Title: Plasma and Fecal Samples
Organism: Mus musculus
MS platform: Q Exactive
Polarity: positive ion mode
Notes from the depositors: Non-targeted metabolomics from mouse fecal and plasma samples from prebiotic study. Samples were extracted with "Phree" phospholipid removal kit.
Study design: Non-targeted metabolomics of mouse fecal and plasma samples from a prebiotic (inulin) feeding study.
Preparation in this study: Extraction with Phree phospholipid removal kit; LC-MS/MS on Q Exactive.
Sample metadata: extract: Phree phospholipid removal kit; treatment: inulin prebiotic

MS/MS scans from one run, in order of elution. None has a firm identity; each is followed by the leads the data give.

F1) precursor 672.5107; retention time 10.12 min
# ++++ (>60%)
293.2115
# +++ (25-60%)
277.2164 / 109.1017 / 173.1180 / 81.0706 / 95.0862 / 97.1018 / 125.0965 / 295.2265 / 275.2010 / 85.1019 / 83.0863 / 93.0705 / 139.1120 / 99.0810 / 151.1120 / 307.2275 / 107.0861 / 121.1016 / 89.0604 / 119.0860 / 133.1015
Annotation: Small ions: 173.1180 C9H17O3+, 109.1017 C8H13+, 97.1018 C7H13+, 95.0862 C7H11+, 81.0706 C6H9+. Formula candidates: C41H71NO4P+ (score 0.15, explains 100%).

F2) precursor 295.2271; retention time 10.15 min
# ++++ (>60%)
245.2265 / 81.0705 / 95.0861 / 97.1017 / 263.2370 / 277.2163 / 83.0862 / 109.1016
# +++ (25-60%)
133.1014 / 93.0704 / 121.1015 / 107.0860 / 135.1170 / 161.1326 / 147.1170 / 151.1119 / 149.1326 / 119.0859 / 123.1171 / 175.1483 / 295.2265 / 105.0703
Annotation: Mass differences fit H2O to 277.2163. The ion is C18H31O3+. Estimated probability 0.99.

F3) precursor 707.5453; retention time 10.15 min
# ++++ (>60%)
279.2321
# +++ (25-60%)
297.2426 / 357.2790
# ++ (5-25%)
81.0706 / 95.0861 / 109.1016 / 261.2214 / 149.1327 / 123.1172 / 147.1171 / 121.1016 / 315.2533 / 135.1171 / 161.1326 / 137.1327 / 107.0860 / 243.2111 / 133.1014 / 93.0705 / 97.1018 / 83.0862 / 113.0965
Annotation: Small ions: 149.1327 C11H17+, 123.1172 C9H15+, 109.1016 C8H13+, 95.0861 C7H11+, 81.0706 C6H9+. Formula candidates: C42H75O8+ (score 0.85, explains 100%). The first would be C42H74O8 as [M+H]+.

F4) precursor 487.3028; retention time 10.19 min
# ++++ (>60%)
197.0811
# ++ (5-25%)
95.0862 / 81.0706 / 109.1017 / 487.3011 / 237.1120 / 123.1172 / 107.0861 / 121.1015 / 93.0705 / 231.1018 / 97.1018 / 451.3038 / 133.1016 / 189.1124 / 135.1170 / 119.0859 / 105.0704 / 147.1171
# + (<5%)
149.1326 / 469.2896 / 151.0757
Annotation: Ion formula probably C27H44NaO6+. Another ion of the same compound would help confirm this. Estimated probability 0.55.

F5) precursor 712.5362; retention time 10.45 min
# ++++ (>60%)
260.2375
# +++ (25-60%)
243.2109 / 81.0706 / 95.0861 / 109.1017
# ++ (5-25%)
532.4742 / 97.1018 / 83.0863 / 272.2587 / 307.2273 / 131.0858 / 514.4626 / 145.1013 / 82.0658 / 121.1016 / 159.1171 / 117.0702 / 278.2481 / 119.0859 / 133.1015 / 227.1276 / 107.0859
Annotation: Mass differences fit C6H12O6 to 532.4742. A weak lead: HexCer 34:3;O3, C40H73NO9, [M+H]+. Estimated probability 0.59.

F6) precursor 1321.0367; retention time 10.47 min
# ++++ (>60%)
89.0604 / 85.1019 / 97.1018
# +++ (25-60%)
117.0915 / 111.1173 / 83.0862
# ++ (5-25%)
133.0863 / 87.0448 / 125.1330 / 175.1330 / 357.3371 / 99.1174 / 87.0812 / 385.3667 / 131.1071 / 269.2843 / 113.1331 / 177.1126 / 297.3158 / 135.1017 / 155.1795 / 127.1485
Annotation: Small ions: 117.0915 C6H13O2+, 111.1173 C8H15+, 97.1018 C7H13+, 89.0604 C4H9O2+, 85.1019 C6H13+. Often a marker: 89.0604 (polyethylene glycol unit); isomers are possible.

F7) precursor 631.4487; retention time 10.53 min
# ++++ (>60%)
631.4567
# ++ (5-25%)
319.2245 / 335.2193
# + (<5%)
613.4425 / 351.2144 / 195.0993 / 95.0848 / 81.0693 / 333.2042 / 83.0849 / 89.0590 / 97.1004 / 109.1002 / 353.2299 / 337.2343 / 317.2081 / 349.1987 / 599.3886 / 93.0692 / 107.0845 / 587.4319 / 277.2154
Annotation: Small ions: 81.0693 C6H9+.

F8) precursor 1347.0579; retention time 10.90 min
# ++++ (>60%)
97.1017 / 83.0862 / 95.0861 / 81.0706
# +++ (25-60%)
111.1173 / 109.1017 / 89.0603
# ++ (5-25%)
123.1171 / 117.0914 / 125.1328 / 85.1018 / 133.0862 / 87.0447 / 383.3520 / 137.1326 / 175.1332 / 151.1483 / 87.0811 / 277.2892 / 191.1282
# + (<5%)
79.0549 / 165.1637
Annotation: Likely formula C36H72O10 ([2M+NH4]+, ion C72H148NO20+). Another ion of the same compound would help confirm this. Estimated probability 0.82.

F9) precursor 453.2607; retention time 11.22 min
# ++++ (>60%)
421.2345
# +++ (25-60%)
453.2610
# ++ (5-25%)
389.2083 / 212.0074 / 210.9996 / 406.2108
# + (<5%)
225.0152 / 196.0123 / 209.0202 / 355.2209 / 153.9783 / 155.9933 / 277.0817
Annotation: Mass differences fit CH4O to 421.2345. Formula candidates: C23H37N2O7+ (score 0.18, explains 93%); C24H41N2O2S2+ (score 0.10, explains 97%).

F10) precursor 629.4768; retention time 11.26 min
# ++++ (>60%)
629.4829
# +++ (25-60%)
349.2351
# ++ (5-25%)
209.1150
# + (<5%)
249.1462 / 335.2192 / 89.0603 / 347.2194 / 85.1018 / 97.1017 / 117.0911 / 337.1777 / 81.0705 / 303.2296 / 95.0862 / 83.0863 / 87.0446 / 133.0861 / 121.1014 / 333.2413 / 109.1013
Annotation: Formula candidates: C37H66NaO6+ (score 0.09, explains 100%).

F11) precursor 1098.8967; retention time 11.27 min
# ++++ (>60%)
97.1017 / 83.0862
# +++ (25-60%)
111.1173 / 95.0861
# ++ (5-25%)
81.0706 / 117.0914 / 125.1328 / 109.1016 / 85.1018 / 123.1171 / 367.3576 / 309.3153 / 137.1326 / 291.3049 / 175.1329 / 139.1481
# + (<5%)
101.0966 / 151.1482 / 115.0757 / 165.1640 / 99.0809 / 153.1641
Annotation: Small ions: 111.1173 C8H15+, 97.1017 C7H13+, 95.0861 C7H11+, 83.0862 C6H11+, 81.0706 C6H9+.

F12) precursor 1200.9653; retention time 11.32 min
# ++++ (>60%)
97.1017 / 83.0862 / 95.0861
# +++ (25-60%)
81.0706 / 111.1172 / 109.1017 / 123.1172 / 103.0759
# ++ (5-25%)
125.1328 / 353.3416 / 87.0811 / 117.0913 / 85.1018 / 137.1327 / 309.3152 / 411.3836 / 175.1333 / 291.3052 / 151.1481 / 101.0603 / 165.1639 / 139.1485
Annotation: Small ions: 111.1172 C8H15+, 97.1017 C7H13+, 95.0861 C7H11+, 83.0862 C6H11+, 81.0706 C6H9+.
